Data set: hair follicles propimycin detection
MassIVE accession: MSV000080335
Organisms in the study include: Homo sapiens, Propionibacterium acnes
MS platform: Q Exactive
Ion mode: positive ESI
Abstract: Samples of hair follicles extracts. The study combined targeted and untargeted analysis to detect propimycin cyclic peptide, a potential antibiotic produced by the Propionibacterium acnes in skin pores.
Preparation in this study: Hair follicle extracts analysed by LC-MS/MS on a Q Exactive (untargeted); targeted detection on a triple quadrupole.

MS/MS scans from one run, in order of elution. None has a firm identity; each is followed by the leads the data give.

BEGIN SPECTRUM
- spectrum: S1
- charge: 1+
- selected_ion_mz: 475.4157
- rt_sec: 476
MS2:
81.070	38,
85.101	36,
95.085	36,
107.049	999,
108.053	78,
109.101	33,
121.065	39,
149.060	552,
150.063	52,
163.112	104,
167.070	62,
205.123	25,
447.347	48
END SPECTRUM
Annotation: Tentatively octadecyl 3-(3-tert-butyl-4-hydroxyphenyl)propanoate, CCCCCCCCCCCCCCCCCCOC(=O)CCc1ccc(O)c(C(C)(C)C)c1 or a related isomer (C31H54O3, [M+H]+). Class: Fatty Acyls.
Annotated peaks: 107.049: C7H7O+; 149.060: C9H9O2+; 163.112: C11H15O+; 167.070: C9H11O3+
Ranked candidates for C31H54O3 [M+H]+: octadecyl 3-(3-tert-butyl-4-hydroxyphenyl)propanoate, CCCCCCCCCCCCCCCCCCOC(=O)CCc1ccc(O)c(C(C)(C)C)c1: 0.70; tetradecyl 3-(3,5-ditert-butyl-4-hydroxyphenyl)propanoate, CCCCCCCCCCCCCCOC(=O)CCc1cc(C(C)(C)C)c(O)c(C(C)(C)C)c1: 0.04; none of these: 0.26

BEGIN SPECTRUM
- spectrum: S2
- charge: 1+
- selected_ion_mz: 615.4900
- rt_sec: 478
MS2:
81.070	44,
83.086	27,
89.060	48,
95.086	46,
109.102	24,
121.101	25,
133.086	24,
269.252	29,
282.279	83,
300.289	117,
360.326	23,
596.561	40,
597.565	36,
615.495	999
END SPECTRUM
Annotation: Fragments with one fitting formula: 95.086 C7H11+, 89.060 C4H9O2+, 83.086 C6H11+, 81.070 C6H9+. Possible markers: 89.060 (polyethylene glycol unit). No confident formula. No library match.

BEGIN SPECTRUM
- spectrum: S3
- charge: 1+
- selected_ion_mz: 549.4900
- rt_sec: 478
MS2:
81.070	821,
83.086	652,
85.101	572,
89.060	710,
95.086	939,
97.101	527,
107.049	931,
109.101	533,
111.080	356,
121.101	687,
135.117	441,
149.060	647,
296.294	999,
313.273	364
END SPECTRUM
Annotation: Fragments with one fitting formula: 109.101 C8H13+, 97.101 C7H13+, 95.086 C7H11+, 89.060 C4H9O2+, 85.101 C6H13+, 83.086 C6H11+, 81.070 C6H9+. Possible markers: 89.060 (polyethylene glycol unit). No confident formula. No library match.

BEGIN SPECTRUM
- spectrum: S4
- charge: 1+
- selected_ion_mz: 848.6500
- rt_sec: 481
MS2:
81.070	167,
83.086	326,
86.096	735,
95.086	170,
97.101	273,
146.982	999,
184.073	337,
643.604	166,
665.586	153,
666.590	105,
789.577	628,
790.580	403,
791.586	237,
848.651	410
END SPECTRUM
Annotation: Ion formula probably C48H92NNaO7P+. Class: Glycerophospholipids.
Annotated peaks: 81.070: C6H9+; 83.086: C6H11+; 86.096: C5H12N+; 95.086: C7H11+; 97.101: C7H13+; 146.982: C2H5NaO4P+; 666.590: C39H82NNaO3P+ (loss of C9H10O4); 789.577: C45H83NaO7P+ (loss of C3H9N); 790.580: C45H84NaO7P+•; 848.651: C48H92NNaO7P+ precursor

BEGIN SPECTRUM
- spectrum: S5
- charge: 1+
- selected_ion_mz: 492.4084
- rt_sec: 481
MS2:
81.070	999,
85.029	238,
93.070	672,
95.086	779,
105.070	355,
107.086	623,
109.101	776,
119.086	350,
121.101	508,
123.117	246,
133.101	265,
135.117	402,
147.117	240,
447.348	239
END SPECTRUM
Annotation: Ion C30H54NO4+, likely [M+NH4]+ of C30H50O4; structure open.
Annotated peaks: 81.070: C6H9+; 85.029: C4H5O2+; 93.070: C7H9+; 95.086: C7H11+; 105.070: C8H9+; 107.086: C8H11+; 109.101: C8H13+; 119.086: C9H11+; 133.101: C10H13+; 147.117: C11H15+; 447.348: C28H47O4+ (loss of C2H7N)

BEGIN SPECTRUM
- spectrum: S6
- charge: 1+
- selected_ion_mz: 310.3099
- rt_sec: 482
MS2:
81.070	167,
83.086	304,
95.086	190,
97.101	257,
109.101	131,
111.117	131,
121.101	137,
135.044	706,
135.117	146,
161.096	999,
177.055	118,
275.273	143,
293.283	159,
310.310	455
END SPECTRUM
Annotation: Ion formula probably C20H40NO+.

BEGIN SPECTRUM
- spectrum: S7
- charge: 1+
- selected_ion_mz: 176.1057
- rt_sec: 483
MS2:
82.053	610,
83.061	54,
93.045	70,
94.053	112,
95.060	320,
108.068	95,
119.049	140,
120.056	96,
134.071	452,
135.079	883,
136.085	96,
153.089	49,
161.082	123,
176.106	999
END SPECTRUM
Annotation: Ion formula probably C11H14NO+. This spectrum alone may not be enough to confirm it.

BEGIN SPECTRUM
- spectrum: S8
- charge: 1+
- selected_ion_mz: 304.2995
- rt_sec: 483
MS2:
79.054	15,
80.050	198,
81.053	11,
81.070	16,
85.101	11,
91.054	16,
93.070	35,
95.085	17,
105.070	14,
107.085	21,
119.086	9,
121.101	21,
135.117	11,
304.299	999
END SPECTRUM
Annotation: [M]+ of C21H38N; probably Cetylpyridinium, CCCCCCCCCCCCCCCC[n+]1ccccc1 or a near isomer. Class: Pyridines and derivatives.
Annotated peaks: 79.054: C6H7+; 80.050: C5H6N+; 81.070: C6H9+; 85.101: C6H13+; 91.054: C7H7+; 93.070: C7H9+; 95.085: C7H11+; 105.070: C8H9+ (loss of C13H29N); 107.085: C8H11+ (loss of C13H27N); 119.086: C9H11+ (loss of C12H27N); 304.299: C21H38N+ precursor
Ranked candidates for C21H38N [M]+: Cetylpyridinium, CCCCCCCCCCCCCCCC[n+]1ccccc1: 0.88; none of these: 0.12

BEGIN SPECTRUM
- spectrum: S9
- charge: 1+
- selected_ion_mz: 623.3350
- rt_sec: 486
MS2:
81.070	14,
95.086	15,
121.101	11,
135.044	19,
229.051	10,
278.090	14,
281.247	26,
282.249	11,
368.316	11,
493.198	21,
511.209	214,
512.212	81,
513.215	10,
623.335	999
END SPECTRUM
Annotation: Fragments with one fitting formula: 95.086 C7H11+, 81.070 C6H9+. No confident formula. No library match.

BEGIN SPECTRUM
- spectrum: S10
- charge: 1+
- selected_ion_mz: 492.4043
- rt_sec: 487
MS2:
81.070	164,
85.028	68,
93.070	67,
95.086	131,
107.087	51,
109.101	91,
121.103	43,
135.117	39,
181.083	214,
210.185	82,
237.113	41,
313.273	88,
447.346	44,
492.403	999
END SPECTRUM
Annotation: Ion formula C30H54NO4+; adduct and structure open. Class: Prenol lipids. This scan alone may not settle the call.
Annotated peaks: 81.070: C6H9+; 85.028: C4H5O2+; 93.070: C7H9+; 95.086: C7H11+; 109.101: C8H13+; 210.185: C13H24NO+; 237.113: C13H17O4+; 313.273: C19H37O3+ (loss of C11H17NO); 447.346: C28H47O4+ (loss of C2H7N); 492.403: C30H54NO4+ precursor

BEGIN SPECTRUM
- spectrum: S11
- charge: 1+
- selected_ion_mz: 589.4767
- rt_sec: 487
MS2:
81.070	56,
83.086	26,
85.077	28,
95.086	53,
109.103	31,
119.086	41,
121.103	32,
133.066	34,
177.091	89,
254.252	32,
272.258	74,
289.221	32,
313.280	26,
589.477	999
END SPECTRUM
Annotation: Ion formula probably C35H66NaO5+. This scan alone may not settle the call.

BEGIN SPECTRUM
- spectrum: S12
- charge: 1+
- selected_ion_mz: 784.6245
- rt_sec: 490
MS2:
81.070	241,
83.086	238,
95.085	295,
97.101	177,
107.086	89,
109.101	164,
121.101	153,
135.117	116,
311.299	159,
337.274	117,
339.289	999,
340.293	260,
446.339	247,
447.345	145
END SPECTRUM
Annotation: Ion C45H87NO7P+, likely [M+H]+ of C45H86NO7P; structure open. Class: Glycerophospholipids.
Annotated peaks: 81.070: C6H9+; 83.086: C6H11+; 95.085: C7H11+; 97.101: C7H13+; 107.086: C8H11+; 109.101: C8H13+; 337.274: C21H37O3+; 339.289: C21H39O3+; 446.339: C24H49NO4P+; 447.345: C28H47O4+

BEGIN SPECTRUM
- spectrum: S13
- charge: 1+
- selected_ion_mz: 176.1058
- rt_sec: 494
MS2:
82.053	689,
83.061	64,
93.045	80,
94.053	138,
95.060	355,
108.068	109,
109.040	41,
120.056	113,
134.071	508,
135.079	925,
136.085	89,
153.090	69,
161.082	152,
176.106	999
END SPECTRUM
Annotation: Ion formula probably C11H14NO+. This spectrum alone may not be enough to confirm it.

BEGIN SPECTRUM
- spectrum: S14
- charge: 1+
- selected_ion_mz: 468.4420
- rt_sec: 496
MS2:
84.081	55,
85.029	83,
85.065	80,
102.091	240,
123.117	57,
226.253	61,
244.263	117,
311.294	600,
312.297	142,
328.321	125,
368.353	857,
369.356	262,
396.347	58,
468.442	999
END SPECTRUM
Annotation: Tentatively CCCCCCCCCCCCCCCCCC(=O)OCCN1C(C)(C)CC(O)CC1(C)C or a related isomer (C29H57NO3, [M+H]+). Class: Fatty Acyls.
Annotated peaks: 84.081: C5H10N+; 85.029: C4H5O2+; 85.065: C5H9O+; 102.091: C5H12NO+; 226.253: C15H32N+; 244.263: C15H34NO+; 311.294: C20H39O2+ (loss of C9H19NO); 328.321: C20H42NO2+ (loss of C9H16O); 368.353: C23H46NO2+ (loss of C6H12O); 396.347: C24H46NO3+ (loss of C5H12); 468.442: C29H58NO3+ precursor
Ranked candidates for C29H57NO3 [M+H]+: CCCCCCCCCCCCCCCCCC(=O)OCCN1C(C)(C)CC(O)CC1(C)C: 0.61; none of these: 0.39

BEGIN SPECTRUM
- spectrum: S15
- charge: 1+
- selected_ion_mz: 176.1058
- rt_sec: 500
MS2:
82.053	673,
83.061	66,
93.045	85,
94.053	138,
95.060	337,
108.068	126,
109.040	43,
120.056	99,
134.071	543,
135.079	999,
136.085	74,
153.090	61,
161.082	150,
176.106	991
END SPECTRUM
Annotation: No confident formula. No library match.

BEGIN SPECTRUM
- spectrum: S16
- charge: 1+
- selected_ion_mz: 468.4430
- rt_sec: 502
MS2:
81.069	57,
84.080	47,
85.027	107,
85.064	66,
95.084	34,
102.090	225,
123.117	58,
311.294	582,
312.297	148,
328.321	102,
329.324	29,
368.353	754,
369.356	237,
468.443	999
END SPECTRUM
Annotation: Ion formula probably C29H58NO3+. This scan alone may not settle the call.
Annotated peaks: 311.294: C20H39O2+ (loss of C9H19NO); 328.321: C20H42NO2+ (loss of C9H16O); 368.353: C23H46NO2+ (loss of C6H12O); 468.443: C29H58NO3+ precursor
Ranked candidates for C29H57NO3 [M+H]+: CCCCCCCCCCCCCCCCCC(=O)OCCN1C(C)(C)CC(O)CC1(C)C: 0.20; none of these: 0.80

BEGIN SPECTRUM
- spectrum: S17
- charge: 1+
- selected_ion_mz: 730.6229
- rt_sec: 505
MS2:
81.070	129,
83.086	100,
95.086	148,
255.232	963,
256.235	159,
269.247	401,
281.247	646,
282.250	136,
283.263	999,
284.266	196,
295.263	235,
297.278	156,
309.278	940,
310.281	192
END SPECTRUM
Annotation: Fragments with one fitting formula: 95.086 C7H11+, 83.086 C6H11+, 81.070 C6H9+. Ranked ion formulas (unconfirmed): C42H84NO8+ (score 0.20, explains 83%). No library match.

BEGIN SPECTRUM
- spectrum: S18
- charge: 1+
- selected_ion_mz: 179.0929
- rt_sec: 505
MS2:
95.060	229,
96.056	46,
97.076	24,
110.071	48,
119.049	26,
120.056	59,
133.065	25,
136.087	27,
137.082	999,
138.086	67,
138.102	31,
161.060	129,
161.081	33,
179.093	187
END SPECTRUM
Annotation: Ion C8H11N4O+, likely [M+H]+ of C8H10N4O; structure open.
Annotated peaks: 95.060: C5H7N2+ (loss of C3H4N2O); 96.056: C4H6N3+ (loss of C4H5NO); 110.071: C5H8N3+ (loss of C3H3NO); 120.056: C6H6N3+ (loss of C2H5NO); 137.082: C6H9N4+ (loss of C2H2O); 179.093: C8H11N4O+ precursor

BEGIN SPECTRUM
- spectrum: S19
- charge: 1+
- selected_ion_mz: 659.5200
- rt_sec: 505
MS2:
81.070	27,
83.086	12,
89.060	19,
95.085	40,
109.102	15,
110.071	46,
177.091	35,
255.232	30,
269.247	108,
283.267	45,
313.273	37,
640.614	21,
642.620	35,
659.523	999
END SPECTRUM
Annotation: Fragments with one fitting formula: 109.102 C8H13+, 95.085 C7H11+, 89.060 C4H9O2+, 83.086 C6H11+, 81.070 C6H9+. Possible markers: 89.060 (polyethylene glycol unit). No confident formula. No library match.

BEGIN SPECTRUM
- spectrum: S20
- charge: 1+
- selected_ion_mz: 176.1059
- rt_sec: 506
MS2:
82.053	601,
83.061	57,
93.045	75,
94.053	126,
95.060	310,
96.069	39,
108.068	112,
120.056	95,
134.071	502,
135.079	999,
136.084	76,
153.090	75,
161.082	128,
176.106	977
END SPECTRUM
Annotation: No confident formula. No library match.

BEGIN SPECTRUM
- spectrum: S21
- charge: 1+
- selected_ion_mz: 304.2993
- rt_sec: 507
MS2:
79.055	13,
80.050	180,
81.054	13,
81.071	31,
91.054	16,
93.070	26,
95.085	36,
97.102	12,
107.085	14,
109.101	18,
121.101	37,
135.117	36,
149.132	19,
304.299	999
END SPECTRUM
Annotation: Ion formula C21H38N+; adduct and structure open. This scan alone may not settle the call.
Annotated peaks: 79.055: C6H7+; 80.050: C5H6N+; 81.071: C6H9+; 91.054: C7H7+; 93.070: C7H9+; 95.085: C7H11+; 97.102: C7H13+; 107.085: C8H11+ (loss of C13H27N); 109.101: C8H13+ (loss of C13H25N); 149.132: C11H17+ (loss of C10H21N); 304.299: C21H38N+ precursor

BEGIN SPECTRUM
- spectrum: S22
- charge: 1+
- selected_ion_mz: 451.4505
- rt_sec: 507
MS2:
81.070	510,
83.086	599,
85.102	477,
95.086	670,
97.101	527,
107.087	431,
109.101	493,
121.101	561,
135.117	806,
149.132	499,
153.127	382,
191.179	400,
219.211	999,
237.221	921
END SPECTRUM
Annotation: Ion formula probably C30H59O2+.
Annotated peaks: 81.070: C6H9+; 83.086: C6H11+; 85.102: C6H13+; 95.086: C7H11+; 97.101: C7H13+; 109.101: C8H13+; 149.132: C11H17+; 153.127: C10H17O+; 191.179: C14H23+; 219.211: C16H27+; 237.221: C16H29O+

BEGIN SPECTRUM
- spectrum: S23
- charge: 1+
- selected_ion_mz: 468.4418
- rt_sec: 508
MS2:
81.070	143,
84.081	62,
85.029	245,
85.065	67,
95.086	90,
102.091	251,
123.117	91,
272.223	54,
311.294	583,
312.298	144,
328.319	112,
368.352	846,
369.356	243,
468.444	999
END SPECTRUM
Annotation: Ion formula probably C29H58NO3+.
Annotated peaks: 81.070: C6H9+; 84.081: C5H10N+; 85.029: C4H5O2+; 85.065: C5H9O+; 95.086: C7H11+; 102.091: C5H12NO+; 272.223: C15H30NO3+ (loss of C14H28); 311.294: C20H39O2+ (loss of C9H19NO); 328.319: C20H42NO2+ (loss of C9H16O); 368.352: C23H46NO2+ (loss of C6H12O); 468.444: C29H58NO3+ precursor
Ranked candidates for C29H57NO3 [M+H]+: CCCCCCCCCCCCCCCCCC(=O)OCCN1C(C)(C)CC(O)CC1(C)C: 0.30; none of these: 0.70

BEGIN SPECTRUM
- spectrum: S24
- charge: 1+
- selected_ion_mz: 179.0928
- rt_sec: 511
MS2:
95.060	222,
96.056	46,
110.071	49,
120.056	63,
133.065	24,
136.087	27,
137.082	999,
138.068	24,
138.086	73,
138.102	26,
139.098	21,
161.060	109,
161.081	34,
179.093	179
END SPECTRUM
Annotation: Ion C8H11N4O+, likely [M+H]+ of C8H10N4O; structure open.
Annotated peaks: 95.060: C5H7N2+ (loss of C3H4N2O); 96.056: C4H6N3+ (loss of C4H5NO); 110.071: C5H8N3+ (loss of C3H3NO); 120.056: C6H6N3+ (loss of C2H5NO); 137.082: C6H9N4+ (loss of C2H2O); 179.093: C8H11N4O+ precursor

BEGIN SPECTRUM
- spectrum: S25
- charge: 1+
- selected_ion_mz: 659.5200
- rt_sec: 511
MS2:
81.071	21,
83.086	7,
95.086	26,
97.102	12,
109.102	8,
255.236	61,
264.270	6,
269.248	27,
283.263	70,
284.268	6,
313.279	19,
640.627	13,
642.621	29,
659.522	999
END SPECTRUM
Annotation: Ion formula probably C39H72NaO6+.
Annotated peaks: 81.071: C6H9+; 83.086: C6H11+; 95.086: C7H11+; 97.102: C7H13+; 109.102: C8H13+; 269.248: C17H33O2+; 283.263: C18H35O2+; 659.522: C39H72NaO6+ precursor

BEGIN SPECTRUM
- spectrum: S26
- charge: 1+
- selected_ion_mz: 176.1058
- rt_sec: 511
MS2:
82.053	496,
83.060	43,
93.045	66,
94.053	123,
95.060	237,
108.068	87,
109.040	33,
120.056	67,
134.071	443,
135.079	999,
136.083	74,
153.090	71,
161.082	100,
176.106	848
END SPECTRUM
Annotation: Ion formula probably C11H14NO+. This spectrum alone may not be enough to confirm it.

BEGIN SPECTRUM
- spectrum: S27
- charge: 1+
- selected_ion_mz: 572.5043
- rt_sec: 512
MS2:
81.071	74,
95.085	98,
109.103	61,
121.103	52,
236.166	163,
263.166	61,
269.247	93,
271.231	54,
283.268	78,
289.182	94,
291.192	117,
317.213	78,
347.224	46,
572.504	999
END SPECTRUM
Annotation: Fragments with one fitting formula: 95.085 C7H11+, 81.071 C6H9+. No confident formula. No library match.

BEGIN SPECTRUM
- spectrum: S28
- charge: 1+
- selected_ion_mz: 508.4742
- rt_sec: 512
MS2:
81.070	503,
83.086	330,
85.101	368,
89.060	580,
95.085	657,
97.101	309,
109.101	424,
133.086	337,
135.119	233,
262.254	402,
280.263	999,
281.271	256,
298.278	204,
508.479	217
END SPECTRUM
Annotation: Ion C32H62NO3+, likely [M+H-H2O]+ of C32H63NO4; structure open.
Annotated peaks: 81.070: C6H9+; 83.086: C6H11+; 85.101: C6H13+; 95.085: C7H11+; 97.101: C7H13+; 109.101: C8H13+; 262.254: C18H32N+; 280.263: C18H34NO+

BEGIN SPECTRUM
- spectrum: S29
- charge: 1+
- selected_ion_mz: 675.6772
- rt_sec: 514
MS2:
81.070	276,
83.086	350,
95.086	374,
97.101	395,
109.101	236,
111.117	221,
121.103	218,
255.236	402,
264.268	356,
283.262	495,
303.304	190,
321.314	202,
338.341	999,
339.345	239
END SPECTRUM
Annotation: A weak lead: FA 22:1 amide, C22H43NO, [2M+H]+. This ion alone may not settle the call.
Annotated peaks: 81.070: C6H9+; 83.086: C6H11+; 95.086: C7H11+; 97.101: C7H13+; 109.101: C8H13+; 111.117: C8H15+; 264.268: C18H34N+; 283.262: C18H35O2+; 303.304: C22H39+; 321.314: C22H41O+; 338.341: C22H44NO+
